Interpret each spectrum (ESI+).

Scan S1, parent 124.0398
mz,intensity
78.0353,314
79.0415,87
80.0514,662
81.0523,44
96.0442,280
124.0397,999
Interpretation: Composition C6H6NO2+; not identified further. A better scan would help confirm this. Elutes at 0.4 min.

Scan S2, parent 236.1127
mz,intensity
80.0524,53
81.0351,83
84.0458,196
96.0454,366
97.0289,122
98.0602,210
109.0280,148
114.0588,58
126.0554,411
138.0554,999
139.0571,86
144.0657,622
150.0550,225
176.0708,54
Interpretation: Tentatively Methyl 2-acetamido-2-deoxy-glucopyranoside, COC1OC(CO)C(O)C(O)C1NC(C)=O (C9H17NO6, [M+H]+). Elutes at 0.5 min.
Ranked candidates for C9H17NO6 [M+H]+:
  Methyl 2-acetamido-2-deoxy-glucopyranoside, COC1OC(CO)C(O)C(O)C1NC(C)=O, p=53%
  COC1C(O)C(CO)OC(O)C1NC(C)=O, p=12%
  something else, p=35%
Peak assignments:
  150.0550 C8H8NO2+
  144.0657 C6H10NO3+
  138.0554 C7H8NO2+
  126.0554 C6H8NO2+
  109.0280 C6H5O2+
  98.0602 C5H8NO+
  97.0289 C5H5O2+
  96.0454 C5H6NO+
  84.0458 C4H6NO+

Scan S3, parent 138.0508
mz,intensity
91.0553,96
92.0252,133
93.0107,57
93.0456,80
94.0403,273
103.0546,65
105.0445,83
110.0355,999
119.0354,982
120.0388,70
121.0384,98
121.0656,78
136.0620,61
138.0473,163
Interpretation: By mass alone: 91.0553 C7H7+. Formula: undetermined. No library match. Elutes at 0.6 min.

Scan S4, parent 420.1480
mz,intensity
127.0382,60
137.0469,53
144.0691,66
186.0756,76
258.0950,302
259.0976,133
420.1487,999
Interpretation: Ion formula probably C15H27NNaO11+. A better scan would help confirm this. Elutes at 0.7 min.
Peak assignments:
  420.1487 C15H27NNaO11+ precursor
  258.0950 C9H17NNaO6+
  137.0469 C7H7NO2+•

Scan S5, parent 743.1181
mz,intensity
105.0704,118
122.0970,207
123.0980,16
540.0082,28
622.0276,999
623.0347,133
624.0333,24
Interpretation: By mass alone: 122.0970 C8H12N+, 105.0704 C8H9+. Formula: undetermined. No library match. Elutes at 1.6 min.

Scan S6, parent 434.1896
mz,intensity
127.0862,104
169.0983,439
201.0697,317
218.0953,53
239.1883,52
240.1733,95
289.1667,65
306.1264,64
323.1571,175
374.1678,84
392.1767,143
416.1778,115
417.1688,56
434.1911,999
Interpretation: C17H32N5O4S2+; most likely C17H31N5O4S2 as [M+H]+. No structure assigned. A better scan would help confirm this. Elutes at 1.9 min.
Peak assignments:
  434.1911 C17H32N5O4S2+ precursor
  416.1778 C17H30N5O3S2+
  374.1678 C15H28N5O2S2+
  323.1571 C12H27N4O2S2+
  306.1264 C15H20N3O2S+
  239.1883 C12H23N4O+
  218.0953 C8H16N3O2S+
  169.0983 C8H13N2O2+
  127.0862 C6H11N2O+

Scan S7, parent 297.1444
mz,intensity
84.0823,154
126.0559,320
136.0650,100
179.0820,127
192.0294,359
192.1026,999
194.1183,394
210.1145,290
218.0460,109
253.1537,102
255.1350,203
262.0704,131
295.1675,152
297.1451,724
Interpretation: C14H21N2O5+; most likely C14H20N2O5 as [M+H]+. No structure assigned. Elutes at 3.2 min.
Ranked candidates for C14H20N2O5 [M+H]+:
  CC(=O)NC(CCCCn1cc(O)c(=O)cc1C)C(=O)O (in silico), p=5%
  CC(=O)NC(CCCCNCC(=O)c1ccco1)C(=O)O (in silico), p=5%
  something else, p=90%
Peak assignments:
  297.1451 C14H21N2O5+ precursor
  255.1350 C12H19N2O4+
  210.1145 C11H16NO3+
  194.1183 C11H16NO2+
  192.1026 C11H14NO2+
  179.0820 C9H11N2O2+
  126.0559 C6H8NO2+

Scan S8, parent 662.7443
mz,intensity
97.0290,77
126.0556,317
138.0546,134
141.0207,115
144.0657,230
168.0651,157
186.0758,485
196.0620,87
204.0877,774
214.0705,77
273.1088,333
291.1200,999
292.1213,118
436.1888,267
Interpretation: By mass alone: 144.0657 C6H10NO3+. Formula: undetermined. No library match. Elutes at 3.2 min.

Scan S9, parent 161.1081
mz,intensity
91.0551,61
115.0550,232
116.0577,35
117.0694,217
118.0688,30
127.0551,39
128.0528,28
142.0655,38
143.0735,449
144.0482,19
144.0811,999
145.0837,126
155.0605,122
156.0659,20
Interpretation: [M+H]+ of C10H12N2, probably Tryptamine, NCCc1c[nH]c2ccccc12. Elutes at 3.3 min.
Ranked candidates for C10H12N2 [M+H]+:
  Tryptamine, NCCc1c[nH]c2ccccc12, p=83%
  something else, p=17%
Peak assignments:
  144.0811 C10H10N+
  143.0735 C10H9N+•
  117.0694 C9H9+
  115.0550 C9H7+
  91.0551 C7H7+

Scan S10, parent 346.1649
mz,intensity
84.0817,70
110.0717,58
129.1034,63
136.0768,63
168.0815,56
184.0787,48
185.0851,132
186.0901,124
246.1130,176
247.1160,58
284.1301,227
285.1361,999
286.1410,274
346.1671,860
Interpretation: By mass alone: 136.0768 C8H10NO+, 129.1034 C6H13N2O+, 84.0817 C5H10N+. Formula: undetermined. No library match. Elutes at 3.4 min.

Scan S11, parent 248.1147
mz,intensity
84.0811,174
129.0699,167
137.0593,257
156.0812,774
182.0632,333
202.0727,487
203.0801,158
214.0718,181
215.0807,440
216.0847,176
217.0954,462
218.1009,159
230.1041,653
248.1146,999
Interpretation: C11H14N5O2+; most likely C11H13N5O2 as [M+H]+. No structure assigned. Elutes at 3.4 min.
Ranked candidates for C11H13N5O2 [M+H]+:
  CC(CO)c1cn2c3nc[nH]c3c(=O)n(C)c2n1 (in silico), p=14%
  something else, p=86%
Peak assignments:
  248.1146 C11H14N5O2+ precursor
  230.1041 C11H12N5O+
  217.0954 C10H11N5O+•
  215.0807 C10H9N5O+•
  214.0718 C10H8N5O+
  203.0801 C9H9N5O+•
  202.0727 C9H8N5O+
  84.0811 C5H10N+

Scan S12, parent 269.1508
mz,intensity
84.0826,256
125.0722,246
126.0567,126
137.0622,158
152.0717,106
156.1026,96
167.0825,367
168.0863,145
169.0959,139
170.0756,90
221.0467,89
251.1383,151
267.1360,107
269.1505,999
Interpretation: Ion formula probably C13H21N2O4+. Elutes at 3.4 min.

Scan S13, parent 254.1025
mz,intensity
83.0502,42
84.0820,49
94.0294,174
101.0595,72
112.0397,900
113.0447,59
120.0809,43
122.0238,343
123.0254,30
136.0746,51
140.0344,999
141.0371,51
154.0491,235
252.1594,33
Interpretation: C12H16NO5+; most likely C12H15NO5 as [M+H]+. No structure assigned. Elutes at 3.4 min.
Peak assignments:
  140.0344 C6H6NO3+
  122.0238 C6H4NO2+
  120.0809 C8H10N+
  112.0397 C5H6NO2+
  101.0595 C5H9O2+
  94.0294 C5H4NO+
  84.0820 C5H10N+
  83.0502 C5H7O+

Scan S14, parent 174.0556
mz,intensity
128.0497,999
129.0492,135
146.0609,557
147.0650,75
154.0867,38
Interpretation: Tentatively 2-quinolinecarboxylic acid, O=C(O)c1ccc2ccccc2n1 (C10H7NO2, [M+H]+). Elutes at 3.4 min.
Ranked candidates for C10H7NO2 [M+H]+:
  2-quinolinecarboxylic acid, O=C(O)c1ccc2ccccc2n1, p=64%
  something else, p=36%
Peak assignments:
  146.0609 C9H8NO+
  128.0497 C9H6N+

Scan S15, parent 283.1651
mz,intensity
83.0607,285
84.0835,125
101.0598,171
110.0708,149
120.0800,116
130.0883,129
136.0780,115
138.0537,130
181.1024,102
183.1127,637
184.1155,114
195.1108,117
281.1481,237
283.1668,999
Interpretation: By mass alone: 83.0607 C4H7N2+. Formula: undetermined. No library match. Elutes at 3.4 min.

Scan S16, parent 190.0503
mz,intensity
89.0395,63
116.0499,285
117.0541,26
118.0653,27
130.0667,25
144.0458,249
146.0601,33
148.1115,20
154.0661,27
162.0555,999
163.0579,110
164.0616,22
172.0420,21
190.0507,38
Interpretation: Tentatively Kynurenic acid, O=C(O)c1cc(=O)c2ccccc2[nH]1 (C10H7NO3, [M+H]+). Elutes at 3.5 min.
Ranked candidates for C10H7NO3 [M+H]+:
  Kynurenic acid, O=C(O)c1cc(=O)c2ccccc2[nH]1, p=65%
  8-hydroxy-2-quinolinecarboxylic acid, O=C(O)c1ccc2cccc(O)c2n1, p=5%
  something else, p=30%
Peak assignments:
  190.0507 C10H8NO3+ precursor
  162.0555 C9H8NO2+
  144.0458 C9H6NO+
  116.0499 C8H6N+
  89.0395 C7H5+

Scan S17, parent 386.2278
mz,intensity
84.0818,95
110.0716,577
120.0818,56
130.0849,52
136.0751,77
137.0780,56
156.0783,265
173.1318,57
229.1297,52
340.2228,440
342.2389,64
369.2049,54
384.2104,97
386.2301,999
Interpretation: Mass differences fit CO2 to 342.2389, CH2O2 to 340.2228. By mass alone: 120.0818 C8H10N+, 84.0818 C5H10N+. Often a marker: 84.0818 (lysine or pipecolate immonium); isomers are possible. Formula: undetermined. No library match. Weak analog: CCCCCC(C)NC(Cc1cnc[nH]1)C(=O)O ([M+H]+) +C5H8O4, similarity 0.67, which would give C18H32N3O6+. Elutes at 3.6 min.

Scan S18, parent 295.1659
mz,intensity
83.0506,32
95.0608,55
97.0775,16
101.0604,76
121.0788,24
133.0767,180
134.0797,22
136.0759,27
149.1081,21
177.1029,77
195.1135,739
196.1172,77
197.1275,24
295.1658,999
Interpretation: Ion formula probably C15H23N2O4+. Elutes at 3.6 min.
Peak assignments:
  295.1658 C15H23N2O4+ precursor
  195.1135 C10H15N2O2+
  177.1029 C10H13N2O+
  133.0767 C8H9N2+
  101.0604 C5H9O2+
  95.0608 C5H7N2+

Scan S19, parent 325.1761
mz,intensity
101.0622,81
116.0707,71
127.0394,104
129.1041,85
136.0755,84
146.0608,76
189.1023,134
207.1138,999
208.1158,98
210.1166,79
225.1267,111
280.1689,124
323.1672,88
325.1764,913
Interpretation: C16H25N2O5+; most likely C16H24N2O5 as [M+H]+. No structure assigned. A better scan would help confirm this. Elutes at 3.6 min.
Peak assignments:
  325.1764 C16H25N2O5+ precursor
  207.1138 C11H15N2O2+
  189.1023 C11H13N2O+
  146.0608 C9H8NO+
  136.0755 C8H10NO+
  127.0394 C6H7O3+
  116.0707 C5H10NO2+

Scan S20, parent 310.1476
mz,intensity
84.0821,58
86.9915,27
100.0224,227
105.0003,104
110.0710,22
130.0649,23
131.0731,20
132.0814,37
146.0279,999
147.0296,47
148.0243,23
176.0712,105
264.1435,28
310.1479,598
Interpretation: C16H24NO3S+; most likely C16H23NO3S as [M+H]+. No structure assigned. A better scan would help confirm this. Elutes at 3.6 min.
Ranked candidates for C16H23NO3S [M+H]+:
  CCC(C)(C)c1ccc(OCC2NC(C(=O)O)CS2)cc1, p=21%
  Cc1ccc(C(C)(C)C)c(OCC2NC(C(=O)O)CS2)c1, p=4%
  something else, p=75%
Peak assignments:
  310.1479 C16H24NO3S+ precursor
  176.0712 C10H10NO2+
  146.0279 C5H8NO2S+
  105.0003 C3H5O2S+
  100.0224 C4H6NS+
  84.0821 C5H10N+

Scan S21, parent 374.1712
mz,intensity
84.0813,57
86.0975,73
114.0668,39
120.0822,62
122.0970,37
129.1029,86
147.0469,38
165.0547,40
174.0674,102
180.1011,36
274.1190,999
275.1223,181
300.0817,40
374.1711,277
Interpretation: By mass alone: 120.0822 C8H10N+, 86.0975 C5H12N+, 84.0813 C5H10N+. Formula: undetermined. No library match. Elutes at 3.6 min.

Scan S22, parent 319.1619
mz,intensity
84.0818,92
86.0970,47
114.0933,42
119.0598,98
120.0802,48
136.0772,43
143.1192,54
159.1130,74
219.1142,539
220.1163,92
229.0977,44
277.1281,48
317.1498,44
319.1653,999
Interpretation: By mass alone: 143.1192 C7H15N2O+, 136.0772 C8H10NO+, 86.0970 C5H12N+, 84.0818 C5H10N+. Often a marker: 84.0818 (lysine or pipecolate immonium); isomers are possible. Formula: undetermined. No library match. Elutes at 3.7 min.

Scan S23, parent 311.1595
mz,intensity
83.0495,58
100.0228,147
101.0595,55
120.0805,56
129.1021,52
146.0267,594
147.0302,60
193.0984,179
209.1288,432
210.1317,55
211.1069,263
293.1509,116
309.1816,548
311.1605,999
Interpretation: Mass differences fit H2O to 293.1509. By mass alone: 120.0805 C8H10N+. Formula: undetermined. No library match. Elutes at 3.7 min.

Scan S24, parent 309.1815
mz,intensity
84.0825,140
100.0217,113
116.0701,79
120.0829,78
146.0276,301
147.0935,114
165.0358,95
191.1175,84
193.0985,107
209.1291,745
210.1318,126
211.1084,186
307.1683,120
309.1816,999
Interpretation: Ion formula probably C16H25N2O4+. The call may need more than this one scan. Elutes at 3.7 min.
Ranked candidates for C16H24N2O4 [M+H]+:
  CC(=O)NC(C(=O)NC(CO)Cc1ccc(O)cc1)C(C)C (in silico), p=10%
  something else, p=90%
Peak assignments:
  309.1816 C16H25N2O4+ precursor
  211.1084 C10H15N2O3+
  209.1291 C11H17N2O2+
  193.0985 C10H13N2O2+
  191.1175 C11H15N2O+
  116.0701 C5H10NO2+

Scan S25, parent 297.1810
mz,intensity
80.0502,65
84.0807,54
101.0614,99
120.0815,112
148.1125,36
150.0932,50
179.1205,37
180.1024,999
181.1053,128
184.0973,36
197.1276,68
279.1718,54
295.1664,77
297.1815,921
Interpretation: C15H25N2O4+; most likely C15H24N2O4 as [M+H]+. No structure assigned. A better scan would help confirm this. Elutes at 3.7 min.
Peak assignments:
  297.1815 C15H25N2O4+ precursor
  279.1718 C15H23N2O3+
  180.1024 C10H14NO2+
  120.0815 C8H10N+
  84.0807 C5H10N+
  80.0502 C5H6N+

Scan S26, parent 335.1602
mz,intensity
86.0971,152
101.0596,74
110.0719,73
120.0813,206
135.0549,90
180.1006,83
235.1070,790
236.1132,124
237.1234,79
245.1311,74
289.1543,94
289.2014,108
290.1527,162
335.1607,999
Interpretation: Ion formula probably C17H23N2O5+. Elutes at 3.7 min.

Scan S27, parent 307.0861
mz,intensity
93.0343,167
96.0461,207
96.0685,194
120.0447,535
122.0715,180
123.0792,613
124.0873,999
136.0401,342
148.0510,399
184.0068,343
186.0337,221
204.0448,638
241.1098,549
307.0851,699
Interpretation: [M+H]+ of C13H14N4O3S, probably Cc1cc(C)nc(NS(=O)(=O)c2ccc(NC=O)cc2)n1. Class: Benzene and substituted derivatives. Elutes at 3.8 min.
Ranked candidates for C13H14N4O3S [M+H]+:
  Cc1cc(C)nc(NS(=O)(=O)c2ccc(NC=O)cc2)n1, p=71%
  something else, p=29%
Peak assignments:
  307.0851 C13H15N4O3S+ precursor
  241.1098 C13H13N4O+
  204.0448 C6H10N3O3S+
  186.0337 C6H8N3O2S+
  184.0068 C7H6NO3S+
  148.0510 C7H6N3O+
  136.0401 C7H6NO2+
  124.0873 C6H10N3+
  123.0792 C6H9N3+•
  122.0715 C6H8N3+
  120.0447 C7H6NO+
  93.0343 C6H5O+

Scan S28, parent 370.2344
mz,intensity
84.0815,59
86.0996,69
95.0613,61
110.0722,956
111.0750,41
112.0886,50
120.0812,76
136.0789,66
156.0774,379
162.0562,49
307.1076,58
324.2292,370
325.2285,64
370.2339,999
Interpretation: Ion formula probably C18H32N3O5+. Elutes at 3.8 min.
Peak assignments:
  370.2339 C18H32N3O5+ precursor
  324.2292 C17H30N3O3+
  162.0562 C9H8NO2+
  156.0774 C6H10N3O2+
  120.0812 C8H10N+
  110.0722 C5H8N3+
  95.0613 C5H7N2+
  84.0815 C5H10N+

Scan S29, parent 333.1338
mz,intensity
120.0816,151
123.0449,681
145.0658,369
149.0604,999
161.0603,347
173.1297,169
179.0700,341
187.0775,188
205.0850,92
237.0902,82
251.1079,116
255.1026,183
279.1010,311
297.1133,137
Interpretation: Mass differences fit 2 H2O to 297.1133, C6H10O4 to 187.0775. By mass alone: 123.0449 C7H7O2+, 120.0816 C8H10N+. Often a marker: 120.0816 (phenylalanine immonium); isomers are possible. Formula: undetermined. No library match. Elutes at 3.9 min.

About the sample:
Organism: Rattus norvegicus
Mass spectrometer: impact
Run details: method: C18 reversed-phase UHPLC, positive mode, Bruker maXis Impact; material: cecal content
